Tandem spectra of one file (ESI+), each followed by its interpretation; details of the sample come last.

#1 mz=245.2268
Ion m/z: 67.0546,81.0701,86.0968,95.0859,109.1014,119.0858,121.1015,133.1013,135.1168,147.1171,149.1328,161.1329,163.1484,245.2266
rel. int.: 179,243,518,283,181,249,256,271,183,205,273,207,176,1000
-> By mass alone: 163.1484 C12H19+, 161.1329 C12H17+, 149.1328 C11H17+, 147.1171 C11H15+, 135.1168 C10H15+, 133.1013 C10H13+, 121.1015 C9H13+, 119.0858 C9H11+, 109.1014 C8H13+, 95.0859 C7H11+, 81.0701 C6H9+, 67.0546 C5H7+. No confident formula. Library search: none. RT = 270 s

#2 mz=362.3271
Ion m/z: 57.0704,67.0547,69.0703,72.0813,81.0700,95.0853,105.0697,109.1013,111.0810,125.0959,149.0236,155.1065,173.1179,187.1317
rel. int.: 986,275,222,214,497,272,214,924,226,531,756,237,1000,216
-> Ion formula probably C20H44NO4+. This scan alone may not settle the call. Estimated probability 0.89. RT = 271 s.
Peak formulas, by exact mass: 173.1179 = C9H17O3+; 155.1065 = C9H15O2+; 125.0959 = C8H13O+; 111.0810 = C7H11O+; 109.1013 = C8H13+; 105.0697 = C8H9+; 95.0853 = C7H11+; 81.0700 = C6H9+; 69.0703 = C5H9+; 67.0547 = C5H7+; 57.0704 = C4H9+

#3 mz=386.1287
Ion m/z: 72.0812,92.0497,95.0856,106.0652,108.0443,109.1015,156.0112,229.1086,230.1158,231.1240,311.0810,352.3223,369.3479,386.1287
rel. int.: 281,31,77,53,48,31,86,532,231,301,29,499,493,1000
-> Ion formula probably C18H20N5O3S+. Estimated probability 0.59. RT = 271 s.
Peak formulas, by exact mass: 386.1287 = C18H20N5O3S+ precursor; 231.1240 = C12H15N4O+; 230.1158 = C12H14N4O+•; 229.1086 = C12H13N4O+; 156.0112 = C6H6NO2S+; 109.1015 = C8H13+; 108.0443 = C6H6NO+; 106.0652 = C7H8N+; 95.0856 = C7H11+; 92.0497 = C6H6N+; 72.0812 = C4H10N+

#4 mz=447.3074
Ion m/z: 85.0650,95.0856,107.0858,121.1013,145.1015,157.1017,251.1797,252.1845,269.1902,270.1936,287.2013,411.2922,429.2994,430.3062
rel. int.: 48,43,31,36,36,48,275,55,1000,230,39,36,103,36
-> Composition C25H44NaO5+; not identified further. Another ion of the same compound would help confirm this. RT = 273 s

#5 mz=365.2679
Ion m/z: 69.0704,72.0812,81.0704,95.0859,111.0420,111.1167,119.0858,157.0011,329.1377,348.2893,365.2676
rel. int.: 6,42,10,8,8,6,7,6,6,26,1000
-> Ion formula probably C22H37O4+. This scan alone may not settle the call. RT = 274 s

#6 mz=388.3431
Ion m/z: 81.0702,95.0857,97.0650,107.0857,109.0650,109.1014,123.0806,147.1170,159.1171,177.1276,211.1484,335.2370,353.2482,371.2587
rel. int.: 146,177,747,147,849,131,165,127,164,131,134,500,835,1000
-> Ion formula probably C22H46NO4+. This scan alone may not settle the call. Estimated probability 0.62. RT = 275 s.
Peak formulas, by exact mass: 177.1276 = C12H17O+; 159.1171 = C12H15+; 147.1170 = C11H15+; 123.0806 = C8H11O+; 109.1014 = C8H13+; 109.0650 = C7H9O+; 107.0857 = C8H11+; 97.0650 = C6H9O+; 95.0857 = C7H11+; 81.0702 = C6H9+

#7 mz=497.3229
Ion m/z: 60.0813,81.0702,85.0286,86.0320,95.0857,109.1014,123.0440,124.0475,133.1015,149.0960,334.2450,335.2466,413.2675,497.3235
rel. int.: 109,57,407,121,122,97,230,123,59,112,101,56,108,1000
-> Likely formula C29H46O5 ([M+Na]+, ion C29H46NaO5+). This scan alone may not settle the call. Estimated probability 0.71. RT = 275 s.
Peak formulas, by exact mass: 497.3235 = C29H46NaO5+ precursor; 149.0960 = C10H13O+; 133.1015 = C10H13+; 123.0440 = C7H7O2+; 109.1014 = C8H13+; 95.0857 = C7H11+; 85.0286 = C4H5O2+; 81.0702 = C6H9+

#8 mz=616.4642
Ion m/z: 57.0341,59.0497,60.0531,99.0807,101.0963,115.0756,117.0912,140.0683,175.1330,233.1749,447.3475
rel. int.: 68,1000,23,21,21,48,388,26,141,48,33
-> [M+NH4]+ of C30H62O11, probably PPG (10), CC(O)COC(C)COC(C)COC(C)COC(C)COC(C)COC(C)COC(C)COC(C)COC(C)CO. Class: Organooxygen compounds. Estimated probability 0.81. RT = 276 s.
Peak formulas, by exact mass: 233.1749 = C12H25O4+; 175.1330 = C9H19O3+; 117.0912 = C6H13O2+; 115.0756 = C6H11O2+; 59.0497 = C3H7O+; 57.0341 = C3H5O+
Candidates for C30H62O11 [M+NH4]+, with the chance of each: PPG (10), CC(O)COC(C)COC(C)COC(C)COC(C)COC(C)COC(C)COC(C)COC(C)COC(C)CO, p=81%; CC(O)COC(C)COC(C)COC(C)COC(C)COCC(C)OCC(C)OCC(C)OCC(C)OCC(C)O, p=6%; something else, p=13%

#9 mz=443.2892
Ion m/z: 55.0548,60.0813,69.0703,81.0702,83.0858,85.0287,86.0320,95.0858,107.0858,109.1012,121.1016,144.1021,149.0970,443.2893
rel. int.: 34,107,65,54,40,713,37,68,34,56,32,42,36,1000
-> Likely formula C24H40N2O4 ([M+Na]+, ion C24H40N2NaO4+). Another ion of the same compound would help confirm this. Estimated probability 0.77. RT = 277 s.
Peak formulas, by exact mass: 443.2893 = C24H40N2NaO4+ precursor; 149.0970 = C10H13O+; 144.1021 = C7H14NO2+; 121.1016 = C9H13+; 109.1012 = C8H13+; 107.0858 = C8H11+; 95.0858 = C7H11+; 85.0287 = C4H5O2+; 83.0858 = C6H11+; 81.0702 = C6H9+; 69.0703 = C5H9+; 60.0813 = C3H10N+; 55.0548 = C4H7+

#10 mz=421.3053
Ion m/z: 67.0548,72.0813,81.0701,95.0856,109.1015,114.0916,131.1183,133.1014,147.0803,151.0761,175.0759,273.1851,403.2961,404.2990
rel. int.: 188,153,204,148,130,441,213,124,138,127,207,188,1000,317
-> Likely formula C24H40N2O4 ([M+H]+, ion C24H41N2O4+). Estimated probability 0.82. RT = 277 s.
Peak formulas, by exact mass: 403.2961 = C24H39N2O3+ (H2O lost); 273.1851 = C18H25O2+; 175.0759 = C11H11O2+; 151.0761 = C9H11O2+; 147.0803 = C10H11O+; 133.1014 = C10H13+; 131.1183 = C6H15N2O+; 114.0916 = C6H12NO+; 109.1015 = C8H13+; 95.0856 = C7H11+; 81.0701 = C6H9+; 72.0813 = C4H10N+; 67.0548 = C5H7+

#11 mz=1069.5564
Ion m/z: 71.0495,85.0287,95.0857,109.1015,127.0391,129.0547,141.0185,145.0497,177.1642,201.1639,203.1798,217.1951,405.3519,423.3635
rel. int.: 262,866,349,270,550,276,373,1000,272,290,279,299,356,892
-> Likely Soyasaponin bg, CC1=C(O)C(=O)CC(OC2CC(C)(C)CC3C4=CCC5C6(C)CCC(OC7OC(C(=O)O)C(O)C(O)C7OC7OC(CO)C(O)C(O)C7OC7OC(C)C(O)C(O)C7O)C(C)(CO)C6CCC5(C)C4(C)CCC23C)O1 or a close isomer (C54H84O21, [M+H]+). Estimated probability 0.88. RT = 278 s.
Peak formulas, by exact mass: 423.3635 = C30H47O+; 405.3519 = C30H45+; 217.1951 = C16H25+; 203.1798 = C15H23+; 201.1639 = C15H21+; 177.1642 = C13H21+; 145.0497 = C6H9O4+; 141.0185 = C6H5O4+; 129.0547 = C6H9O3+; 127.0391 = C6H7O3+; 109.1015 = C8H13+; 95.0857 = C7H11+; 85.0287 = C4H5O2+; 71.0495 = C4H7O+
Candidates, with the chance of each: Soyasaponin bg, CC1=C(O)C(=O)CC(OC2CC(C)(C)CC3C4=CCC5C6(C)CCC(OC7OC(C(=O)O)C(O)C(O)C7OC7OC(CO)C(O)C(O)C7OC7OC(C)C(O)C(O)C7O)C(C)(CO)C6CCC5(C)C4(C)CCC23C)O1 as [M+H]+, p=21%; Primulic acid, CC1OC(OC2C(OC3CCC4(C)C(CCC5(C)C4CC=C4C6CC(C)(C)CCC6(CO)C(O)CC45C)C3(C)C)OC(C(=O)O)C(OC3OC(COC4OC(CO)C(O)C(O)C4O)C(O)C(O)C3O)C2O)C(O)C(O)C1O as [M+H-2H2O]+, p=3%; something else, p=76%

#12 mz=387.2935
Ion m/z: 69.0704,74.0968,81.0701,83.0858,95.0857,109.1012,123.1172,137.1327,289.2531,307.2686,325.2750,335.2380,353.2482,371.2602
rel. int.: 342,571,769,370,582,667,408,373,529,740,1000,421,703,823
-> By mass alone: 137.1327 C10H17+, 123.1172 C9H15+, 109.1012 C8H13+, 95.0857 C7H11+, 83.0858 C6H11+, 81.0701 C6H9+, 74.0968 C4H12N+, 69.0704 C5H9+. No confident formula. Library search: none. RT = 279 s

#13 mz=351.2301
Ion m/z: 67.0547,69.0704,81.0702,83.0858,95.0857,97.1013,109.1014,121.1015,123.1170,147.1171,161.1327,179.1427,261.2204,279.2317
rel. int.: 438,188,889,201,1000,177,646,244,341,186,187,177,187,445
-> Ion formula probably C24H31O2+. May be an in-source fragment. Estimated probability 0.75. RT = 279 s.
Peak formulas, by exact mass: 179.1427 = C12H19O+; 161.1327 = C12H17+; 147.1171 = C11H15+; 123.1170 = C9H15+; 121.1015 = C9H13+; 109.1014 = C8H13+; 97.1013 = C7H13+; 95.0857 = C7H11+; 83.0858 = C6H11+; 81.0702 = C6H9+; 69.0704 = C5H9+; 67.0547 = C5H7+

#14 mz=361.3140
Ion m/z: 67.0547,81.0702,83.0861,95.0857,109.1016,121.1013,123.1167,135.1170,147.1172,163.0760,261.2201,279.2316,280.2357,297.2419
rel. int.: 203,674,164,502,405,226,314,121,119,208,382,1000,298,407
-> Ion formula probably C20H42NO4+. The selected precursor is its M+1 isotope peak. Estimated probability 0.55. RT = 280 s

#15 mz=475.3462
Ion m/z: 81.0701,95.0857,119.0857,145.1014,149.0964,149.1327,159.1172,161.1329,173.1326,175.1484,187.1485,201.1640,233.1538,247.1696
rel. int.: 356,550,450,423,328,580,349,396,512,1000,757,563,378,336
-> By mass alone: 173.1326 C13H17+, 161.1329 C12H17+, 159.1172 C12H15+, 149.1327 C11H17+, 149.0964 C10H13O+, 145.1014 C11H13+, 119.0857 C9H11+, 95.0857 C7H11+, 81.0701 C6H9+. No confident formula. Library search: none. RT = 280 s

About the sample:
Species: Mus musculus
Instrument: Q Exactive
Method: C18 UHPLC, Q Exactive, positive mode
Strain: C57BL/6N
Material: feces
Data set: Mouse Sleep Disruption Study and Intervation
